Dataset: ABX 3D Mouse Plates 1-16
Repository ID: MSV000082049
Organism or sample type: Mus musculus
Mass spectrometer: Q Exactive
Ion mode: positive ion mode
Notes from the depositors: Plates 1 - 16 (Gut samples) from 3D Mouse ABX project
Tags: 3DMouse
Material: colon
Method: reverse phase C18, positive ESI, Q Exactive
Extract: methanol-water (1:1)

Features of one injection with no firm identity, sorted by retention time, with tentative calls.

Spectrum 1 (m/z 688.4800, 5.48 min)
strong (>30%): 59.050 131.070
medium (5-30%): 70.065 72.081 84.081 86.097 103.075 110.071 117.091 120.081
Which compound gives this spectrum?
Ion formula probably C33H70NO13+. A better scan would help confirm this. (p = 0.61).
Peaks: 131.070 = C6H11O3+ | 117.091 = C6H13O2+ | 103.075 = C5H11O2+ | 59.050 = C3H7O+

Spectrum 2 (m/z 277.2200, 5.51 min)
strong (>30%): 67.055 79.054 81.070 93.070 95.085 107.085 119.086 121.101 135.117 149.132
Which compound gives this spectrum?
By mass alone: 67.055 C5H7+. Tentative formulas, best first: C15H33O2S+, score 0.09.

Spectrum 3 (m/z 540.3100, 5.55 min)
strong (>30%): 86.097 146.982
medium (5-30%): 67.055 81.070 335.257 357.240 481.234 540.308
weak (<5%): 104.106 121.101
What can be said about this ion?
By mass alone: 86.097 C5H12N+, 81.070 C6H9+, 67.055 C5H7+. Commonly read as 86.097 (leucine or isoleucine immonium), though other structures fit.

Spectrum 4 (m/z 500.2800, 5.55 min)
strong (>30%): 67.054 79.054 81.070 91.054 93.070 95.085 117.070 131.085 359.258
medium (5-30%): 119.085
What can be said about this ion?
By mass alone: 131.085 C10H11+, 119.085 C9H11+, 117.070 C9H9+, 95.085 C7H11+, 93.070 C7H9+, 91.054 C7H7+, 81.070 C6H9+, 79.054 C6H7+, 67.054 C5H7+. Commonly read as 91.054 (benzyl or tropylium), though other structures fit. Tentative formulas, best first: C32H38NO4+, score 0.34.

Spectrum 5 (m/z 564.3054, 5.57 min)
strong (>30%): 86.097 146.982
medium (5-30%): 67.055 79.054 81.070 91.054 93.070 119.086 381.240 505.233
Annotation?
Likely the lipid LPC 20:5 (C28H48NO7P, [M+Na]+). (p = 0.81).
Peaks: 505.233 = C25H39NaO7P+ loss of C3H9N | 146.982 = C2H5NaO4P+ | 119.086 = C9H11+ | 93.070 = C7H9+ | 91.054 = C7H7+ | 86.097 = C5H12N+ | 81.070 = C6H9+ | 79.054 = C6H7+ | 67.055 = C5H7+

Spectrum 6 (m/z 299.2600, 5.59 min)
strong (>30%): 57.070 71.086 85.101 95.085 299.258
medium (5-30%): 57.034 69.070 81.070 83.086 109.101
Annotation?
By mass alone: 109.101 C8H13+, 95.085 C7H11+, 85.101 C6H13+, 83.086 C6H11+, 81.070 C6H9+, 71.086 C5H11+, 69.070 C5H9+, 57.070 C4H9+, 57.034 C3H5O+.

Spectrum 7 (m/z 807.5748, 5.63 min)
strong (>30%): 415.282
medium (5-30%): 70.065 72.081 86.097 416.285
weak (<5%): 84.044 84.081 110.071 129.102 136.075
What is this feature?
By mass alone: 86.097 C5H12N+, 72.081 C4H10N+, 70.065 C4H8N+.

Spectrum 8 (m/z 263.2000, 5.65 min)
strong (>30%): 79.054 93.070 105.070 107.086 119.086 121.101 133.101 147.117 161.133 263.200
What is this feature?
A weak lead: FA 17:3;O, C17H28O3, [M+H-H2O]+. (p = 0.69).
Peaks: 263.200 = C17H27O2+ precursor | 161.133 = C12H17+ | 147.117 = C11H15+ | 133.101 = C10H13+ | 121.101 = C9H13+ | 119.086 = C9H11+ | 107.086 = C8H11+ | 105.070 = C8H9+ | 93.070 = C7H9+ | 79.054 = C6H7+

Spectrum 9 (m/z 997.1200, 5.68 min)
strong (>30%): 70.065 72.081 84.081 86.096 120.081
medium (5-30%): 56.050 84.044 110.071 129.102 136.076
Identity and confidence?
By mass alone: 136.076 C8H10NO+, 129.102 C6H13N2O+, 120.081 C8H10N+, 110.071 C5H8N3+, 86.096 C5H12N+, 84.081 C5H10N+, 84.044 C4H6NO+, 72.081 C4H10N+, 70.065 C4H8N+, 56.050 C3H6N+. Commonly read as 136.076 (tyrosine immonium), 120.081 (phenylalanine immonium), 110.071 (histidine immonium), though other structures fit.

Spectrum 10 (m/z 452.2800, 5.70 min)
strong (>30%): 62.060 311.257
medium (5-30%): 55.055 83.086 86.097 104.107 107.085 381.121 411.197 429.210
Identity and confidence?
By mass alone: 107.085 C8H11+, 104.107 C5H14NO+, 86.097 C5H12N+, 83.086 C6H11+, 62.060 C2H8NO+, 55.055 C4H7+. Commonly read as 104.107 (choline), though other structures fit. Tentative formulas, best first: C28H38NO4+, score 0.36.

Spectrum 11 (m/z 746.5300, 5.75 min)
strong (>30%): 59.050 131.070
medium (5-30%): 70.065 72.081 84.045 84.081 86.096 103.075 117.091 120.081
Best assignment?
By mass alone: 131.070 C6H11O3+, 120.081 C8H10N+, 117.091 C6H13O2+, 103.075 C5H11O2+, 86.096 C5H12N+, 84.081 C5H10N+, 84.045 C4H6NO+, 72.081 C4H10N+, 70.065 C4H8N+, 59.050 C3H7O+. Commonly read as 86.096 (leucine or isoleucine immonium), 70.065 (proline immonium), though other structures fit.

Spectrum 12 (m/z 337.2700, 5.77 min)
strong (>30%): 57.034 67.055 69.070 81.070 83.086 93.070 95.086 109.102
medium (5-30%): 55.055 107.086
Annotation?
By mass alone: 109.102 C8H13+, 107.086 C8H11+, 95.086 C7H11+, 93.070 C7H9+, 83.086 C6H11+, 81.070 C6H9+, 69.070 C5H9+, 67.055 C5H7+, 57.034 C3H5O+, 55.055 C4H7+.

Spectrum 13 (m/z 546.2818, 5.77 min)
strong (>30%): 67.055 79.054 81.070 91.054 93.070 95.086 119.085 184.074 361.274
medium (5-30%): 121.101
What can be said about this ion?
A weak lead: LPS 20:4, C26H44NO9P, [M+H]+. (p = 0.52).
Peaks: 361.274 = C23H37O3+ | 184.074 = C5H15NO4P+ | 121.101 = C9H13+ | 119.085 = C9H11+ | 95.086 = C7H11+ | 93.070 = C7H9+ | 91.054 = C7H7+ | 81.070 = C6H9+ | 79.054 = C6H7+ | 67.055 = C5H7+

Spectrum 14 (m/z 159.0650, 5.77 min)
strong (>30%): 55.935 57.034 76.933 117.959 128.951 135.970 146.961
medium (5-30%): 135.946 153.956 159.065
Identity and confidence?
C7H11O4+; most likely C7H10O4 as [M+H]+. No structure assigned. Some main peaks are unassigned, so the spectrum may be mixed.

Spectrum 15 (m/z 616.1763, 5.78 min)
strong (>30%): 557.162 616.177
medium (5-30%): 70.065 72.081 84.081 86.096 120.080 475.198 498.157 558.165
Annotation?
By mass alone: 120.080 C8H10N+, 86.096 C5H12N+, 84.081 C5H10N+, 72.081 C4H10N+, 70.065 C4H8N+. Commonly read as 86.096 (leucine or isoleucine immonium), though other structures fit.

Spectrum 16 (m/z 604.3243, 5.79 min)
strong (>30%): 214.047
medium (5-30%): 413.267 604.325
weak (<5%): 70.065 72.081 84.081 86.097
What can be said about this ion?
C34H47NNaO7+; most likely C34H47NO7 as [M+Na]+. No structure assigned. (p = 0.83).
Peaks: 604.325 = C34H47NNaO7+ precursor | 413.267 = C24H38NaO4+ | 214.047 = C10H9NNaO3+ | 72.081 = C4H10N+
Structure candidates for C34H47NO7 [M+Na]+, most likely first: 0.17 CC(CCC(=O)O)C1CCC2C3C(O)CC4CC(OC(=O)CC5C(=O)Nc6ccccc65)CCC4(C)C3CC(O)C12C (in silico) | 0.83 none of these

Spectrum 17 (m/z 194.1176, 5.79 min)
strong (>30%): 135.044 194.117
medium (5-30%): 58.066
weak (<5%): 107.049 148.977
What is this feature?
[M]+ of C11H16NO2; best candidate, uncertain: (4-carboxyphenyl)methyl-trimethylazanium, C[N+](C)(C)Cc1ccc(C(=O)O)cc1. (p = 0.58).
Peaks: 194.117 = C11H16NO2+ precursor | 135.044 = C8H7O2+ loss of C3H9N | 107.049 = C7H7O+ loss of C4H9NO | 58.066 = C3H8N+
Structure candidates for C11H16NO2 [M]+, most likely first: 0.58 (4-carboxyphenyl)methyl-trimethylazanium, C[N+](C)(C)Cc1ccc(C(=O)O)cc1 | 0.06 (3-carboxyphenyl)methyl-trimethylazanium, C[N+](C)(C)Cc1cccc(C(=O)O)c1 | 0.36 none of these

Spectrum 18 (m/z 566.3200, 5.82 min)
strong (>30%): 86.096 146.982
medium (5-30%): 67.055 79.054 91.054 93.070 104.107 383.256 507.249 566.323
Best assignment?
C28H50NNaO7P+; most likely C28H50NO7P as [M+Na]+. No structure assigned. Likely class: Glycerophospholipids. (p = 0.98).
Peaks: 566.323 = C28H50NNaO7P+ precursor | 507.249 = C25H41NaO7P+ loss of C3H9N | 146.982 = C2H5NaO4P+ | 104.107 = C5H14NO+ | 93.070 = C7H9+ | 91.054 = C7H7+ | 86.096 = C5H12N+ | 79.054 = C6H7+ | 67.055 = C5H7+

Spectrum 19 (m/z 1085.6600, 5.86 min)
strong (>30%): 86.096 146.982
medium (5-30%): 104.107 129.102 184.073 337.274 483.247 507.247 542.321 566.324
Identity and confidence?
By mass alone: 129.102 C6H13N2O+, 104.107 C5H14NO+, 86.096 C5H12N+. Commonly read as 104.107 (choline), though other structures fit.

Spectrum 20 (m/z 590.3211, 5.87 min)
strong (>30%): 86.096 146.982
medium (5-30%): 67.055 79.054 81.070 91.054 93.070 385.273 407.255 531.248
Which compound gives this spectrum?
A weak lead: LPC 22:6, C30H50NO7P, [M+Na]+. (p = 0.60).
Peaks: 531.248 = C27H41NaO7P+ loss of C3H9N | 385.273 = C25H37O3+ | 146.982 = C2H5NaO4P+ | 93.070 = C7H9+ | 91.054 = C7H7+ | 86.096 = C5H12N+ | 81.070 = C6H9+ | 79.054 = C6H7+ | 67.055 = C5H7+

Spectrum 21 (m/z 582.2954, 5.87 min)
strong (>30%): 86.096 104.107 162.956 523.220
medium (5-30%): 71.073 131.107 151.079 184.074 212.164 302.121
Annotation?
C28H50KNO7P+; most likely C28H50NO7P as [M+K]+. No structure assigned. (p = 0.72).
Peaks: 523.220 = C25H41KO7P+ loss of C3H9N | 212.164 = C12H22NO2+ | 162.956 = C2H5KO4P+ | 131.107 = C7H15O2+ | 104.107 = C5H14NO+ | 86.096 = C5H12N+

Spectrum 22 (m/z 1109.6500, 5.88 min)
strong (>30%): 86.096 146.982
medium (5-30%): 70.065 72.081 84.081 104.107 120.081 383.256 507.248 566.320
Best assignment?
Ion formula probably C56H100N2NaO14P2+. Likely class: Glycerophospholipids. (p = 0.85).
Peaks: 146.982 = C2H5NaO4P+ | 120.081 = C8H10N+ | 104.107 = C5H14NO+ | 86.096 = C5H12N+ | 84.081 = C5H10N+ | 72.081 = C4H10N+ | 70.065 = C4H8N+

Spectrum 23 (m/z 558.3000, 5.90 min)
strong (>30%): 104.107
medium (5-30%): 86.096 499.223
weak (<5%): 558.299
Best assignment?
By mass alone: 104.107 C5H14NO+, 86.096 C5H12N+. Commonly read as 104.107 (choline), 86.096 (leucine or isoleucine immonium), though other structures fit. Tentative formulas, best first: C38H40NO3+, score 0.32.

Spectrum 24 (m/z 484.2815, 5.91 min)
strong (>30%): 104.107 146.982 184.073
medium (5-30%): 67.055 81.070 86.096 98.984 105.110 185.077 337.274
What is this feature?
By mass alone: 104.107 C5H14NO+, 86.096 C5H12N+, 81.070 C6H9+, 67.055 C5H7+. Commonly read as 104.107 (choline), though other structures fit.

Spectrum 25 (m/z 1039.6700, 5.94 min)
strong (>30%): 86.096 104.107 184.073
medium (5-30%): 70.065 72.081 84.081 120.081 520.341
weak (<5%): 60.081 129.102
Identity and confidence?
Ion formula probably C52H101N2O14P2+. Likely class: Glycerophospholipids. (p = 0.75).
Peaks: 184.073 = C5H15NO4P+ | 120.081 = C8H10N+ | 104.107 = C5H14NO+ | 86.096 = C5H12N+ | 84.081 = C5H10N+ | 72.081 = C4H10N+ | 70.065 = C4H8N+

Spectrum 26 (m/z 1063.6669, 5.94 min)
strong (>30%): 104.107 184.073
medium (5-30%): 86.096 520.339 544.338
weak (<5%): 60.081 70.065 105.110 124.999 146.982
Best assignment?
A weak lead: LPC 19:3, C27H50NO7P, [2M+H]+. This ion alone may not settle the call. (p = 0.51).
Peaks: 184.073 = C5H15NO4P+ | 124.999 = C2H6O4P+ | 104.107 = C5H14NO+ | 86.096 = C5H12N+ | 70.065 = C4H8N+

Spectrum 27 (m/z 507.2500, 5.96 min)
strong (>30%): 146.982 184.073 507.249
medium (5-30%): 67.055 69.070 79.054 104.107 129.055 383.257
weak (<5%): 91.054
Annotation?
By mass alone: 129.055 C6H9O3+, 104.107 C5H14NO+, 91.054 C7H7+, 79.054 C6H7+, 69.070 C5H9+, 67.055 C5H7+.

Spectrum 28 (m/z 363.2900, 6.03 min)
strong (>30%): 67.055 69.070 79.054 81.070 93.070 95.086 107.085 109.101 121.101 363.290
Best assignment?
C23H39O3+; most likely C23H40O4 as [M+H-H2O]+. No structure assigned. (p = 0.75).
Peaks: 363.290 = C23H39O3+ precursor | 121.101 = C9H13+ | 109.101 = C8H13+ | 107.085 = C8H11+ | 95.086 = C7H11+ | 93.070 = C7H9+ | 81.070 = C6H9+ | 79.054 = C6H7+ | 69.070 = C5H9+ | 67.055 = C5H7+

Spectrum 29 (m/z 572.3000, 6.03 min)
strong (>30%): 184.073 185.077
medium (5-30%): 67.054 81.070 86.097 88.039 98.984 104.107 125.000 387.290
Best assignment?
A weak lead: LPS 22:5, C28H46NO9P, [M+H]+. (p = 0.64).
Peaks: 387.290 = C25H39O3+ | 184.073 = C5H15NO4P+ | 125.000 = C2H6O4P+ | 104.107 = C5H14NO+ | 98.984 = H4O4P+ | 88.039 = C3H6NO2+ | 86.097 = C5H12N+ | 81.070 = C6H9+ | 67.054 = C5H7+

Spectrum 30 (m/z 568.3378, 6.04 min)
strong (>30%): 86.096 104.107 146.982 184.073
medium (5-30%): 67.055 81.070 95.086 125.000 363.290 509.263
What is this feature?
Likely the lipid LPC 22:6 (C30H50NO7P, [M+H]+). A better scan would help confirm this. (p = 0.78).
Peaks: 363.290 = C23H39O3+ | 184.073 = C5H15NO4P+ | 125.000 = C2H6O4P+ | 104.107 = C5H14NO+ | 95.086 = C7H11+ | 86.096 = C5H12N+ | 81.070 = C6H9+ | 67.055 = C5H7+

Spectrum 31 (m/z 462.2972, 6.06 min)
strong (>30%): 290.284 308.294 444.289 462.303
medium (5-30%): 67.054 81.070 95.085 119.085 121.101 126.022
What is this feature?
Likely the lipid LPE O-18:3 (C23H44NO6P, [M+H]+). (p = 0.82).
Peaks: 462.303 = C23H45NO6P+ precursor | 444.289 = C23H43NO5P+ loss of H2O | 308.294 = C20H38NO+ | 290.284 = C20H36N+ | 121.101 = C9H13+ | 119.085 = C9H11+ | 95.085 = C7H11+ | 81.070 = C6H9+ | 67.054 = C5H7+

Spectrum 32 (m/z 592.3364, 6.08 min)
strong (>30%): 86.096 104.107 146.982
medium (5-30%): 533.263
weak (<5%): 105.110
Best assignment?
Likely the lipid LPC 22:5 (C30H52NO7P, [M+Na]+). (p = 0.87).
Peaks: 533.263 = C27H43NaO7P+ loss of C3H9N | 146.982 = C2H5NaO4P+ | 104.107 = C5H14NO+ | 86.096 = C5H12N+

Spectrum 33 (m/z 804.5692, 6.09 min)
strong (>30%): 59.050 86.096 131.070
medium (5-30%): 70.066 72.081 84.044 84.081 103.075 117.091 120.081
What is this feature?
Ion formula probably C39H82NO15+. (p = 0.69).
Peaks: 131.070 = C6H11O3+ | 117.091 = C6H13O2+ | 103.075 = C5H11O2+ | 59.050 = C3H7O+

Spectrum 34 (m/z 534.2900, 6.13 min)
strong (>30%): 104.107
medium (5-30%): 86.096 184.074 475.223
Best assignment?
By mass alone: 104.107 C5H14NO+, 86.096 C5H12N+. Commonly read as 104.107 (choline), though other structures fit. Tentative formulas, best first: C25H44NO11+, score 0.52.
